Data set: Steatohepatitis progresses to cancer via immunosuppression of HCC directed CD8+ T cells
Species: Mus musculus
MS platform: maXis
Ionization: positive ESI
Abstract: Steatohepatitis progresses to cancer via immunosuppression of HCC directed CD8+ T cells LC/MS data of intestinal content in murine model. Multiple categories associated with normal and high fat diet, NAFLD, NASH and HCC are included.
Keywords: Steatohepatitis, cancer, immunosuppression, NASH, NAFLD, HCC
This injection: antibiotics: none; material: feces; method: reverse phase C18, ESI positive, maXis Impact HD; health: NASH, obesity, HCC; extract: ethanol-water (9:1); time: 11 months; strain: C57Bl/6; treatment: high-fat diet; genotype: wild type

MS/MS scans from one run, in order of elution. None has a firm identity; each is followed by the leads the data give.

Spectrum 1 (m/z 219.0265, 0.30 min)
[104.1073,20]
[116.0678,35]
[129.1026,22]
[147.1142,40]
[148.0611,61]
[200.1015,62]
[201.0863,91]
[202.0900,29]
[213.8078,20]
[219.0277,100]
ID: Likely inorganic or metal-containing ion. A better scan would help confirm this.

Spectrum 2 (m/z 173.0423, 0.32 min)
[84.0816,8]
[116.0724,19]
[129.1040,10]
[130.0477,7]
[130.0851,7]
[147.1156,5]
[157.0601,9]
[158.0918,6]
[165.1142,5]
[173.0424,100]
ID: Formula: undetermined. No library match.

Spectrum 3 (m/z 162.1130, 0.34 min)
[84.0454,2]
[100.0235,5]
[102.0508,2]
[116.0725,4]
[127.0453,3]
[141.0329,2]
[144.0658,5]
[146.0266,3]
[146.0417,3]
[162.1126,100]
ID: Neutral losses: C2H6O to 116.0725. Tentative composition C7H16NO3+. A better scan would help confirm this.

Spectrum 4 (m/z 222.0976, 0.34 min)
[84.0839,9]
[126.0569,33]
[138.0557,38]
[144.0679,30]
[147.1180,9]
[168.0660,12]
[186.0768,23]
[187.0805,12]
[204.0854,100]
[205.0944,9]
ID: Neutral losses: 2 H2O to 186.0768, 3 H2O to 168.0660. The ion is C8H16NO6+. A better scan would help confirm this.

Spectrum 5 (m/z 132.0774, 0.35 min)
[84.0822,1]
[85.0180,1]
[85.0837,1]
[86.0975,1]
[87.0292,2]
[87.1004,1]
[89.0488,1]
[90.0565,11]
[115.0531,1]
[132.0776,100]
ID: Tentative composition C4H10N3O2+. A better scan would help confirm this.

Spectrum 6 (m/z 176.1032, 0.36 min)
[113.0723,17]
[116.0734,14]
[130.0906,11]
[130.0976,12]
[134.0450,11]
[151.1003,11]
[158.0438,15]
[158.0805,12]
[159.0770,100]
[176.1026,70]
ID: Neutral losses: NH3 to 159.0770, CH2O2 to 130.0976. Ion C6H14N3O3+, likely [M+H]+ of C6H13N3O3; structure open. Class: Carboxylic acids and derivatives.
Chance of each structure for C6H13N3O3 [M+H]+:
  Citrulline, NC(=O)NCCCC(N)C(=O)O, p=0.26
  NC1(N)OC2CNC(CO)C2O1, p=0.03
  not listed, p=0.71

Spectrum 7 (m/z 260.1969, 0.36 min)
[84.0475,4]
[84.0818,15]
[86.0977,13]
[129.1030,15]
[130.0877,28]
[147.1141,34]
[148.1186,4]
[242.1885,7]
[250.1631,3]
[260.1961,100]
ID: Low-mass fragments fit 129.1030 C6H13N2O+. Formula: undetermined. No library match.

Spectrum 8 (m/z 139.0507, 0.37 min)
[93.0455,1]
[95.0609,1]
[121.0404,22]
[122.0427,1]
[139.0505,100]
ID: Neutral losses: H2O to 121.0404. [M+H]+ of C6H6N2O2, probably Urocanic acid, O=C(O)C=Cc1cnc[nH]1. Class: Azoles.
Chance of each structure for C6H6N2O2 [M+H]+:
  Urocanic acid, O=C(O)C=Cc1cnc[nH]1, p=0.80
  not listed, p=0.20

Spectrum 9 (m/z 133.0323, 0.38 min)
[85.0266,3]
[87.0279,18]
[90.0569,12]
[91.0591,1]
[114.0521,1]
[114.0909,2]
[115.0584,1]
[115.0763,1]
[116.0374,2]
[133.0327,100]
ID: Neutral losses: CH2O2 to 87.0279. The ion is C5H9O2S+. A better scan would help confirm this.

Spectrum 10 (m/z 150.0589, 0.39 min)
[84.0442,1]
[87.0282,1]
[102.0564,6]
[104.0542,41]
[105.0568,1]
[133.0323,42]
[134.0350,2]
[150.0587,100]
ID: Neutral losses: NH3 to 133.0323, CH2O2 to 104.0542, CH4S to 102.0564. Tentatively Methionine, CSCCC(N)C(=O)O (C5H11NO2S, [M+H]+). A better scan would help confirm this.
Chance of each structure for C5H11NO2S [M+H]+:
  Methionine, CSCCC(N)C(=O)O, p=0.64
  not listed, p=0.36

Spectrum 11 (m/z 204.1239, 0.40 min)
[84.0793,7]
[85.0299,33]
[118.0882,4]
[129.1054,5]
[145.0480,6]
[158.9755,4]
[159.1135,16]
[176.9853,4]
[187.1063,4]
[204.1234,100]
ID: Tentative composition C9H18NO4+.

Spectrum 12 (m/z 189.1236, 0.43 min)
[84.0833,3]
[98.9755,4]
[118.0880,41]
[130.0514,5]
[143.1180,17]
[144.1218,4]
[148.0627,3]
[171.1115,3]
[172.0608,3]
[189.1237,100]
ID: Neutral losses: CH2O2 to 143.1180, C3H9N to 130.0514. Ion C8H17N2O3+, likely [M+H]+ of C8H16N2O3; structure open.

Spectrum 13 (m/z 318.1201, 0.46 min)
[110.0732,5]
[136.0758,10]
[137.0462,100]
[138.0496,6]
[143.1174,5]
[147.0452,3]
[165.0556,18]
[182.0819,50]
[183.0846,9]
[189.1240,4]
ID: Low-mass fragments fit 137.0462 C5H5N4O+, 136.0758 C8H10NO+. Candidate ion formulas, none certain: C14H16N5O4+ (69% of fragment height). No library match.

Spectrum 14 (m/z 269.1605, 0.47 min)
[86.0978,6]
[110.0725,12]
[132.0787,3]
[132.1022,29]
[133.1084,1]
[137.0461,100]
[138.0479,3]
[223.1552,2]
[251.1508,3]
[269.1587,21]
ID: Tentative composition C12H21N4O3+. A better scan would help confirm this.
Chance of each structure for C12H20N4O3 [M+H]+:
  Histidinyl-Leucine, CC(C)CC(NC(=O)C(N)Cc1c[nH]cn1)C(=O)O, p=0.14
  Histidinyl-Isoleucine, CCC(C)C(NC(=O)C(N)Cc1c[nH]cn1)C(=O)O, p=0.08
  CC(C)CC(NC(=O)C(N)Cn1cccn1)C(=O)O (in silico), p=0.03
  not listed, p=0.75

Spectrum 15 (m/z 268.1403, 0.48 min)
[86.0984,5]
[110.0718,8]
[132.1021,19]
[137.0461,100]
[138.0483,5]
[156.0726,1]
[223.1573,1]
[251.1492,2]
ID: Low-mass fragments fit 137.0461 C5H5N4O+, 132.1021 C6H14NO2+, 110.0718 C5H8N3+. Candidate ion formulas, none certain: C11H18N5O3+ (67% of fragment height). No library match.

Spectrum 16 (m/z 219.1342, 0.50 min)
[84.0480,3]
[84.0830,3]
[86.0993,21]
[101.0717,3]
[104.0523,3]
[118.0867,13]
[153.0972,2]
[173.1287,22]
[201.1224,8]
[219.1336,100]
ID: Neutral losses: CH2O2 to 173.1287. Ion C9H19N2O4+, likely [M+H]+ of C9H18N2O4; structure open.

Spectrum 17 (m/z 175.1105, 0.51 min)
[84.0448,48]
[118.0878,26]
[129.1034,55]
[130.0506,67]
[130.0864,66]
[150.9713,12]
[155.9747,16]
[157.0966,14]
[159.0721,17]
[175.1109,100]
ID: Low-mass fragments fit 130.0506 C5H8NO3+. Formula: undetermined. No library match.

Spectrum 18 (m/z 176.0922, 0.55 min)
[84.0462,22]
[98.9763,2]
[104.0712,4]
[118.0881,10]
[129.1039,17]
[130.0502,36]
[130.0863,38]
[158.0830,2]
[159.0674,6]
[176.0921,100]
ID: Neutral losses: CH2O2 to 130.0863, C2H6O to 130.0502. Tentatively Poly(gamma-ethyl L-glutamate), CCOC(=O)CCC(N)C(=O)O (C7H13NO4, [M+H]+). A better scan would help confirm this.
Chance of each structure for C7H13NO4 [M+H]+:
  Poly(gamma-ethyl L-glutamate), CCOC(=O)CCC(N)C(=O)O, p=0.59
  not listed, p=0.41

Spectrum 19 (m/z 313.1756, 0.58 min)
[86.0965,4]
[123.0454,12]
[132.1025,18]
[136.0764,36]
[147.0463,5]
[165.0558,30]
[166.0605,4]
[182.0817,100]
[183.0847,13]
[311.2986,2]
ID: Low-mass fragments fit 136.0764 C8H10NO+, 132.1025 C6H14NO2+. Commonly read as 136.0764 (tyrosine immonium), though other structures fit. Candidate ion formulas, none certain: C15H25N2O5+ (55% of fragment height). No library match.

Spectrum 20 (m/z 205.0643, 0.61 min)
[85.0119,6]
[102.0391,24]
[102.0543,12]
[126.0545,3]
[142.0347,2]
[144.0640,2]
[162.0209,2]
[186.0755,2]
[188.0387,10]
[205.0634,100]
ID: Neutral losses: NH3 to 188.0387. Ion C7H13N2O3S+, likely [M+H]+ of C7H12N2O3S; structure open. A better scan would help confirm this.

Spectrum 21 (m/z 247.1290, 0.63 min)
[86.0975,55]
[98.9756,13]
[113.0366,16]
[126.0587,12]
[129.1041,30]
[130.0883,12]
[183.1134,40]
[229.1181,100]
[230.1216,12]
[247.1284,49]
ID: Neutral losses: H2O to 229.1181, CH2O2 + H2O to 183.1134. Ion C10H19N2O5+, likely [M+H]+ of C10H18N2O5; structure open. Class: Carboxylic acids and derivatives.

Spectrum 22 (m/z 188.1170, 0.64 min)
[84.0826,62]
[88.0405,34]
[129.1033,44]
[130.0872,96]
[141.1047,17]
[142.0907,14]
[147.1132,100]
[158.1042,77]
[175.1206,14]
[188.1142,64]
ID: Low-mass fragments fit 147.1132 C6H15N2O2+, 130.0872 C6H12NO2+. Formula: undetermined. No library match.

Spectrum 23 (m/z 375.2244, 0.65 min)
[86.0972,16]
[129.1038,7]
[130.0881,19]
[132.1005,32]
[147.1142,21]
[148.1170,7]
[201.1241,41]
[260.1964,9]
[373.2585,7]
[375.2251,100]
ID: Tentative composition C16H31N4O6+.
Chance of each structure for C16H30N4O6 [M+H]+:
  aspartylisoleucyllysine, CCC(C)C(NC(=O)C(N)CC(=O)O)C(=O)NC(CCCCN)C(=O)O, p=0.14
  aspartylleucyllysine, CC(C)CC(NC(=O)C(N)CC(=O)O)C(=O)NC(CCCCN)C(=O)O, p=0.10
  isoleucylaspartyllysine, CCC(C)C(N)C(=O)NC(CC(=O)O)C(=O)NC(CCCCN)C(=O)O, p=0.07
  Lys-Asp-Ile, CCC(C)C(NC(=O)C(CC(=O)O)NC(=O)C(N)CCCCN)C(=O)O, p=0.04
  not listed, p=0.65

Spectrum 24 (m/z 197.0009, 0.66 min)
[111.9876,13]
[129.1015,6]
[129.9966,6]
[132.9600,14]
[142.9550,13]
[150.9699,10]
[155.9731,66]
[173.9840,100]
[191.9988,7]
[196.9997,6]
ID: Likely inorganic or metal-containing ion.

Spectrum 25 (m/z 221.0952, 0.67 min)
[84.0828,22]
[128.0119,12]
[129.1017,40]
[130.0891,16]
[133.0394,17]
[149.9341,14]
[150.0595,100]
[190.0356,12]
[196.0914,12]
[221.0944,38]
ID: Tentative composition C8H17N2O3S+. A better scan would help confirm this.
Chance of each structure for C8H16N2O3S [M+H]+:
  Alanyl-methionine, CSCCC(NC(=O)C(C)N)C(=O)O, p=0.27
  2-(3-aminopropanoylamino)-4-methylsulfanylbutanoic acid, CSCCC(NC(=O)CCN)C(=O)O, p=0.05
  not listed, p=0.68

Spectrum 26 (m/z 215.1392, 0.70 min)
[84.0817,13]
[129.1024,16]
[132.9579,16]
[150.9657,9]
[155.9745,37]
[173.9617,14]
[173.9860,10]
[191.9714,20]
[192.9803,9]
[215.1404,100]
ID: Tentative composition C10H19N2O3+. A better scan would help confirm this.

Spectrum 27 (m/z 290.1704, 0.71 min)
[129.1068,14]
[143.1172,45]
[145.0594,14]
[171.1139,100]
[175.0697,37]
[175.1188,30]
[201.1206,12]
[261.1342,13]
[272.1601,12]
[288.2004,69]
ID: Neutral losses: H2O to 272.1601. Tentative composition C12H24N3O5+. A better scan would help confirm this.

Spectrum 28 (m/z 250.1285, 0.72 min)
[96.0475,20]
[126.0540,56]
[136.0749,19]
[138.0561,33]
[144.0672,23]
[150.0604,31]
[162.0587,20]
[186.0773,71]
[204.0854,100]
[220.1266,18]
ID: Tentative composition C10H20NO6+. A better scan would help confirm this.

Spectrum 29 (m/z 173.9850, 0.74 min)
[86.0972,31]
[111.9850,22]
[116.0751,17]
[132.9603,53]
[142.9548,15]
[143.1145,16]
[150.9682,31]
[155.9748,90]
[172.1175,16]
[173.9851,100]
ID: Neutral losses: H2O to 155.9748. Tentative composition C5H4NO4S+. A better scan would help confirm this.

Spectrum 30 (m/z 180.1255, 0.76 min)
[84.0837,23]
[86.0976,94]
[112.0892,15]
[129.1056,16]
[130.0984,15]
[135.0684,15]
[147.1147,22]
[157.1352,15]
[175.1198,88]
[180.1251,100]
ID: Neutral losses: C2H7N to 135.0684. Formula: undetermined. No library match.
